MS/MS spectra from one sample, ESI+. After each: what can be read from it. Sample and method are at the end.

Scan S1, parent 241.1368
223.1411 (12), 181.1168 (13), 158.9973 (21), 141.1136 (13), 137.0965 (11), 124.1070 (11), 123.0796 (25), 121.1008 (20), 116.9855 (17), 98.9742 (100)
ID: Neutral losses: C2H4O2 to 181.1168. No formula scored well. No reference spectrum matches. tR 291 s.

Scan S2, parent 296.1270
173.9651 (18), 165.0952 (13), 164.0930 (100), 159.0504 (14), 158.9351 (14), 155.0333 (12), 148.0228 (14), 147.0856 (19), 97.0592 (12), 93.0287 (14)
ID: Tentative composition C16H19NNaO3+. Another ion of the same compound would help confirm this. Some main peaks are unassigned, so the spectrum may be mixed. tR 158 s.

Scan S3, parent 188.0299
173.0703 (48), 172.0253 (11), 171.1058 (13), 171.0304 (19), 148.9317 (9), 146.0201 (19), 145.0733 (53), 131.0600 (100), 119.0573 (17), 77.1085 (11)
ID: Neutral losses: C2H2O to 146.0201. No formula scored well. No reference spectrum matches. tR 45 s.

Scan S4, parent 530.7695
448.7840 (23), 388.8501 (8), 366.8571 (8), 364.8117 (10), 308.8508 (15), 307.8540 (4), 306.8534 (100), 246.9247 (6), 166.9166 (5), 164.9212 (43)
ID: Likely inorganic or metal-containing ion. tR 16 s.

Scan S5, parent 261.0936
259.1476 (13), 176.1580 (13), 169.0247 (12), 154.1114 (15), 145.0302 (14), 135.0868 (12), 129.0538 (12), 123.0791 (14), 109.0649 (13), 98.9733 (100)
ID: Neutral losses: C5H8O4 to 129.0538. No formula scored well. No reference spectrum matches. tR 200 s.

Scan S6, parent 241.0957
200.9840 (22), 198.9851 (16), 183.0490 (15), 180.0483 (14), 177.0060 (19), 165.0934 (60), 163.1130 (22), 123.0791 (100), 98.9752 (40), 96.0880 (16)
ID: Tentative composition C14H13N2O2+. This scan alone may not settle the call. Some main peaks are unassigned, so the spectrum may be mixed. tR 180 s.

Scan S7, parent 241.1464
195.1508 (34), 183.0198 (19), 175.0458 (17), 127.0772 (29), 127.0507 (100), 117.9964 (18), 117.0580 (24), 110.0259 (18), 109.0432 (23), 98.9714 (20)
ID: No formula scored well. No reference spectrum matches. tR 43 s.

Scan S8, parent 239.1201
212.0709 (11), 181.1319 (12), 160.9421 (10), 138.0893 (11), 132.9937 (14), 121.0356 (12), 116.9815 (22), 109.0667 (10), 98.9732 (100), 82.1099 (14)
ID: No formula scored well. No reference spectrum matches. tR 193 s.

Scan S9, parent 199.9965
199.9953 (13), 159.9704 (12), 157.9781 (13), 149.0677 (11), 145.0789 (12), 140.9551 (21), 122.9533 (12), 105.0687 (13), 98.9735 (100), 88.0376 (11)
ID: No formula scored well. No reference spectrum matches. tR 342 s.

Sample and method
MS platform: impact
Preparation in this study: Sea surface water extracted on C18 or carbon solid phase; aerosol collected as sea spray; injections of 5-20 uL; reversed-phase LC on Bruker maXis Impact QTOF.
Material: sea spray aerosol
Method: injection 10 uL
Extract: aerosol headspace collection
Study: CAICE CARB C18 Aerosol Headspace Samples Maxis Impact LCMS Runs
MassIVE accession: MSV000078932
